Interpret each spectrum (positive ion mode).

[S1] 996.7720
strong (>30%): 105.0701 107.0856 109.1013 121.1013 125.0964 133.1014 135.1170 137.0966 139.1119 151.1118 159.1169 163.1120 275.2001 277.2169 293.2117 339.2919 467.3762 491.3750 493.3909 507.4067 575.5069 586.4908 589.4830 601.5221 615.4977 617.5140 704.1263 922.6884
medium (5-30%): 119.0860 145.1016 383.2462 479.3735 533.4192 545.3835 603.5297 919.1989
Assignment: Low-mass fragments fit 163.1120 C11H15O+, 159.1169 C12H15+, 151.1118 C10H15O+, 145.1016 C11H13+, 139.1119 C9H15O+, 137.0966 C9H13O+, 135.1170 C10H15+, 125.0964 C8H13O+, 121.1013 C9H13+, 119.0860 C9H11+, 109.1013 C8H13+, 107.0856 C8H11+, 105.0701 C8H9+. RT 6.7 min. Energy setting: 35.

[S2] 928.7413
strong (>30%): 95.0856 [C7H11+] 109.1013 [C8H13+] 121.1012 [C9H13+] 126.9150 133.1011 135.1169 [C10H15+] 149.1313 158.9645 169.8318 547.4730 [C35H63O4+] 716.4898 [C45H66NO6+] 873.2460
medium (5-30%): 99.8934 99.9009 107.0856 [C8H11+] 115.8723 118.0998
Assignment: Ion formula probably C60H98NO6+. (p = 0.76). RT 6.8 min. Energy setting: 35.
Ranked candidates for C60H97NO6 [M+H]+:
  CCC(C)(COC1CC(NC2CCC(C(=O)CC(CC(C)C(=O)C(O)C(C)C3CCCC(CC4CC=CCC4)C3)C(=O)C3CC3C)CC2)C(C)C(C(C)C2(C3CCC(=O)CC3)CC2)C1)C1CC1, p=0.07
  other, p=0.93

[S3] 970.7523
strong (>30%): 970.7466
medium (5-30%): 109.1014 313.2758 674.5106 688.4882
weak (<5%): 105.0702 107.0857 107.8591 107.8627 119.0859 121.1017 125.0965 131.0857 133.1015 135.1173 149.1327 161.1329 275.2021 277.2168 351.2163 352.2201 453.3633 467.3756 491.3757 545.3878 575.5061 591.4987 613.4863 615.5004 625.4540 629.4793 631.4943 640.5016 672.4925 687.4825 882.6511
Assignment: Low-mass fragments fit 161.1329 C12H17+, 149.1327 C11H17+, 135.1173 C10H15+, 131.0857 C10H11+, 125.0965 C8H13O+, 121.1017 C9H13+, 119.0859 C9H11+, 109.1014 C8H13+, 107.0857 C8H11+, 105.0702 C8H9+. RT 6.8 min. Energy setting: 35.

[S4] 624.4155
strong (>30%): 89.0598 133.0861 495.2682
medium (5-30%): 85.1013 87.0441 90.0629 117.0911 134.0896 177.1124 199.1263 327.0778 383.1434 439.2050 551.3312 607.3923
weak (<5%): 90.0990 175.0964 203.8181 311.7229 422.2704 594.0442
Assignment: Low-mass fragments fit 117.0911 C6H13O2+, 89.0598 C4H9O2+, 87.0441 C4H7O2+, 85.1013 C6H13+. Possible markers: 89.0598 (polyethylene glycol unit). RT 6.8 min. Energy setting: 35.

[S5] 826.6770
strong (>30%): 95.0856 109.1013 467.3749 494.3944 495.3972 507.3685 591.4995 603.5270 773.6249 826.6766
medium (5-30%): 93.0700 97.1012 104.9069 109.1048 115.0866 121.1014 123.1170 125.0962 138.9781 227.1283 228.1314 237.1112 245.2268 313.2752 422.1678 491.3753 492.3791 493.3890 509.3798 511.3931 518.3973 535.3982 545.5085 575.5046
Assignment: Low-mass fragments fit 125.0962 C8H13O+, 123.1170 C9H15+, 121.1014 C9H13+, 115.0866 C5H11N2O+, 109.1013 C8H13+, 97.1012 C7H13+, 95.0856 C7H11+, 93.0700 C7H9+. RT 6.8 min. Energy setting: 35.

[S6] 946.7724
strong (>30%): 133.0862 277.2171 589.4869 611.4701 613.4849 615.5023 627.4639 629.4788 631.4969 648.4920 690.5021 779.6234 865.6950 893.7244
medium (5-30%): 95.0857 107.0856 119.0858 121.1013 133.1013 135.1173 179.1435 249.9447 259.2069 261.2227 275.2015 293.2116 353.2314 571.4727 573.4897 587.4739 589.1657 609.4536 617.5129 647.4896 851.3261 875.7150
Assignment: Low-mass fragments fit 135.1173 C10H15+, 121.1013 C9H13+, 119.0858 C9H11+, 107.0856 C8H11+, 95.0857 C7H11+. RT 6.8 min. Energy setting: 35.

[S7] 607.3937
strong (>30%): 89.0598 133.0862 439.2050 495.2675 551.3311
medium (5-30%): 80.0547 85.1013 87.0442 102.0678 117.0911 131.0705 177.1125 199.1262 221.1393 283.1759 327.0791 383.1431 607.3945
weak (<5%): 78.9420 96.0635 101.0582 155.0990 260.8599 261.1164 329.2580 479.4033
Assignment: Ion formula probably C38H56O4P+. The spectrum may be mixed. RT 6.8 min. Energy setting: 35.

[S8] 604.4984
strong (>30%): 105.0006 [C3H5O2S+] 559.4404 [C32H63O5S+ (loss of C2H7N)]
medium (5-30%): 76.9242 83.0856 [C6H11+] 85.1012 [C6H13+] 89.0598 106.0631 117.8837 177.1276 [C12H17O+] 207.1021 [C12H15O3+] 263.1641 [C16H23O3+] 291.2004 345.2104 373.2424 475.3178 531.3773
Assignment: Ion formula probably C34H70NO5S+. (p = 0.67). RT 6.8 min. Energy setting: 35.
Ranked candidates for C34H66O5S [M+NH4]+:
  CCCCCCCCCCCCCCOC(=O)CCS(=O)CCC(=O)OCCCCCCCCCCCCCC (in silico), p=0.18
  other, p=0.82

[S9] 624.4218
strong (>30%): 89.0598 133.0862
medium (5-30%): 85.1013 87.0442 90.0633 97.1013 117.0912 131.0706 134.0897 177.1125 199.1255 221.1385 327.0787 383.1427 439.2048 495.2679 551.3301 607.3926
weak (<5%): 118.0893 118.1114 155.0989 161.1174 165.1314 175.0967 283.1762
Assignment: Low-mass fragments fit 131.0706 C6H11O3+, 117.0912 C6H13O2+, 97.1013 C7H13+, 89.0598 C4H9O2+, 87.0442 C4H7O2+, 85.1013 C6H13+. Possible markers: 89.0598 (polyethylene glycol unit). The spectrum may be mixed. RT 6.9 min. Energy setting: 35.

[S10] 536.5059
strong (>30%): 262.2536 [C18H32N+]
medium (5-30%): 250.2535 [C17H32N+] 280.2643 [C18H34NO+] 518.4948 [C34H64NO2+ (loss of H2O)]
weak (<5%): 89.0599 500.4841 [C34H62NO+ (loss of 2 H2O)]
Assignment: A weak lead: Cer 34:2;O2, C34H65NO3, [M+H]+. (p = 0.52). RT 6.9 min. Energy setting: 35.

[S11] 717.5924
strong (>30%): 184.0749 [C12H10NO+]
medium (5-30%): 86.0971 [C5H12N+] 125.0009 [C2H6O4P+]
Assignment: Likely formula C40H81N2O6P ([M+H]+, ion C40H82N2O6P+). Likely class: Sphingolipids. This scan alone may not settle the call. (p = 0.93). RT 6.9 min. Energy setting: 35.

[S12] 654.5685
strong (>30%): 89.0598 133.0861
medium (5-30%): 81.0700 [C6H9+] 83.0856 [C6H11+] 85.1014 [C6H13+] 87.0442 [C4H7O2+] 95.0857 [C7H11+] 97.1015 [C7H13+] 109.1015 [C8H13+] 117.0911 [C6H13O2+] 122.1249 177.1125 283.1779 339.2900 [C21H39O3+] 341.3065 [C21H41O3+] 385.9571 385.9940 579.7872 603.5353 621.1222 639.5074
Assignment: Likely formula C39H72O6 ([M+NH4]+, ion C39H76NO6+). (p = 0.77). RT 6.9 min. Energy setting: 35.
Ranked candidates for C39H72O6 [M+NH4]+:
  CCCCCCCCC=CCCCCCCCC(=O)OCC(COO)OC(=O)CCCCCCCC=CCCCCCCCC, p=0.15
  CCCCCCCCC=CCCCCCCCC(=O)OCC(COC(=O)CCCCCCCC=CCCCCCCCC)OO, p=0.06
  other, p=0.79

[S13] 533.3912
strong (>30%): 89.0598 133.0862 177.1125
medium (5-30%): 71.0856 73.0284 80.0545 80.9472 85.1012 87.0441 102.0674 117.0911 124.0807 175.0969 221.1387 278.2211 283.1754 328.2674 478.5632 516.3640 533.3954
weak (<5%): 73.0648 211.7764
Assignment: Low-mass fragments fit 117.0911 C6H13O2+, 89.0598 C4H9O2+, 87.0441 C4H7O2+, 85.1012 C6H13+, 73.0284 C3H5O2+, 71.0856 C5H11+. Possible markers: 89.0598 (polyethylene glycol unit). Candidate ion formulas, none certain: C26H53N4O7+ (score 0.35, explains 80%). RT 7.0 min. Energy setting: 35.

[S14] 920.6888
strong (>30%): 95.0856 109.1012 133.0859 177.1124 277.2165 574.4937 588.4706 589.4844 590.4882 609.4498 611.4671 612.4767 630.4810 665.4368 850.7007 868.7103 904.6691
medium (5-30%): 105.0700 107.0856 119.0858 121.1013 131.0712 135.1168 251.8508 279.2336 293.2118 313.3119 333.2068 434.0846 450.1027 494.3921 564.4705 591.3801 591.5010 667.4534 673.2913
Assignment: Low-mass fragments fit 135.1168 C10H15+, 121.1013 C9H13+, 119.0858 C9H11+, 109.1012 C8H13+, 107.0856 C8H11+, 105.0700 C8H9+, 95.0856 C7H11+. RT 7.0 min. Energy setting: 35.

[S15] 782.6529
strong (>30%): 467.3746 [C28H51O5+] 491.3748 575.5043 [C37H67O4+]
medium (5-30%): 95.0855 [C7H11+] 109.1012 [C8H13+] 173.1175 [C9H17O3+] 229.1438 [C12H21O4+] 245.2268 [C18H29+] 263.2377 [C18H31O+] 313.2743 [C19H37O3+]
weak (<5%): 123.1169 508.3734
Assignment: Ion formula probably C46H88NO8+. RT 7.0 min. Energy setting: 35.

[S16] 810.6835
strong (>30%): 467.3746 [C28H51O5+] 491.3743 575.5044 [C37H67O4+]
medium (5-30%): 95.0855 [C7H11+] 106.0827 109.1012 [C8H13+] 150.0501 184.0736 [C9H12O4+•] 219.1578 241.8951 263.2379 [C18H31O+] 280.2009 286.2522 [C20H32N+] 313.2741 [C19H37O3+] 398.3459 408.8296 439.2565 439.9840 458.1454 492.3792 493.3874 [C30H53O5+] 494.3943 509.0946 603.5266 775.6241 789.4523 810.6793 [C48H92NO8+ (precursor)]
weak (<5%): 93.0700 97.1014 [C7H13+] 108.0196 126.1075
Assignment: Ion formula probably C48H92NO8+. RT 7.0 min. Energy setting: 35.

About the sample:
Species: Homo sapiens
MS platform: Obitrap ID-X Tribrid
Time: 2-10 days (fresh, pre-placement)
Decomposition stage: Fresh
Material: tibial bone
Clinical group: deceased body donor
Method: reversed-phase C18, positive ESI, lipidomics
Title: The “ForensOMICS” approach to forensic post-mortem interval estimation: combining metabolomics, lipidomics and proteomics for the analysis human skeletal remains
